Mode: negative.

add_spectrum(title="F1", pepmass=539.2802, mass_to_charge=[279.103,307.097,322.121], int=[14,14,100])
Formula candidates: C35H39O5- 0.79. The first would be C35H40O5 as [M-H]-. Assuming C35H39O5-: peaks explained: 307.097 C19H15O4-, 279.103 C18H15O3-. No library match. Collision energy 27.5.

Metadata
Source given for the study: Taxus wallichiana var. chinensis
Instrument: Q Exactive
Project: Reference metabolome of Taxus wallichiana var. chinensis, several tissues, redundant spectra removed
